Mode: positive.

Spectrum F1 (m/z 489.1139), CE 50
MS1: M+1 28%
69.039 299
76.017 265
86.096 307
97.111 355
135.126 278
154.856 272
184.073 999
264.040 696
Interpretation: The ion is C14H27N4O11P2+. A better scan would help confirm this. (p = 0.95). Eluted at 823 s.
Peak assignments: 86.096 = C5H12N+ | 184.073 = C5H15NO4P+

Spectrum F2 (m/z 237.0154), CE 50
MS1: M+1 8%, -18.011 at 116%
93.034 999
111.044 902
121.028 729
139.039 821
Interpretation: The ion is C7H10O7P+. A better scan would help confirm this. (p = 0.96). Eluted at 824 s.
Peak assignments: 93.034 = C6H5O+ | 111.044 = C6H7O2+ | 121.028 = C7H5O2+ | 139.039 = C7H7O3+
Possible structures (probability): shikimate-3-phosphate, O=C(O)C1=CC(OP(=O)(O)O)C(O)C(O)C1 as [M+H-H2O]+ 21% | O=C1C=C(COP(=O)(O)O)C(O)C2OC12 as [M+H]+ (in silico) 4% | something else 75%

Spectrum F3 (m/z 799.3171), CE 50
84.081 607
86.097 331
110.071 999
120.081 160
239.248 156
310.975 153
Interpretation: Fragments with one fitting formula: 120.081 C8H10N+, 110.071 C5H8N3+, 86.097 C5H12N+, 84.081 C5H10N+. The spectrum may be mixed. Eluted at 824 s.

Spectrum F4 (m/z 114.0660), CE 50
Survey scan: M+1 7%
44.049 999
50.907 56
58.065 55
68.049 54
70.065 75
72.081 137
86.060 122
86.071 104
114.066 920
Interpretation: Likely Creatinine, CN1CC(=O)NC1=N (C4H7N3O, [M+H]+). Likely class: Carboxylic acids and derivatives. (p = 0.87). Eluted at 825 s.
Peak assignments: 44.049 = C2H6N+ | 58.065 = C3H8N+ | 86.071 = C3H8N3+ | 114.066 = C4H8N3O+ (precursor)
Possible structures for C4H7N3O [M+H]+ (probability): Creatinine, CN1CC(=O)NC1=N 87% | something else 13%

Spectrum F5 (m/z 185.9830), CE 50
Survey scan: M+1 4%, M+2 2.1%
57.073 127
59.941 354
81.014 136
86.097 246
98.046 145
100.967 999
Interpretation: Likely inorganic or metal-containing ion. (p = 0.80). Eluted at 823 s.

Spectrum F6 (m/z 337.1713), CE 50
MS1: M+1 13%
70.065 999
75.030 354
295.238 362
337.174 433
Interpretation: C12H25N4O7+; most likely C12H24N4O7 as [M+H]+. No structure assigned. A better scan would help confirm this. (p = 0.87). Eluted at 826 s.
Peak assignments: 70.065 = C4H8N+ | 337.174 = C12H25N4O7+ (precursor)

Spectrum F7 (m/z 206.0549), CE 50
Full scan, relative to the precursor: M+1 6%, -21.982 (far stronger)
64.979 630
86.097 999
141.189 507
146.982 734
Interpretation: Best ion formula, uncertain: C5H14NNaO4P+. (p = 0.64). Eluted at 825 s.
Peak assignments: 86.097 = C5H12N+ | 146.982 = C2H5NaO4P+
Possible structures for C5H14NO4P [M+Na]+ (probability): Phosphocholine, C[N+](C)(C)CCOP(=O)([O-])O 49% | something else 51%

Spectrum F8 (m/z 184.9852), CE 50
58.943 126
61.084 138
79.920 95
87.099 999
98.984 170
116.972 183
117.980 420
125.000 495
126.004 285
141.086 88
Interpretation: Likely inorganic or metal-containing ion. A better scan would help confirm this. (p = 0.78) The spectrum may be mixed. Eluted at 823 s.

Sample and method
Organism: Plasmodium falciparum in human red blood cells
Instrument: Thermo Orbitrap Exploris 240
This injection: time: 12 h; strain: PfD7-GFP; health: infected; dose: 41 µM; material: red blood cells; chromatography: HILIC; Atlantis Premier BEH Z-HILIC (100 x 2.1mm, 1.7um)
Dataset: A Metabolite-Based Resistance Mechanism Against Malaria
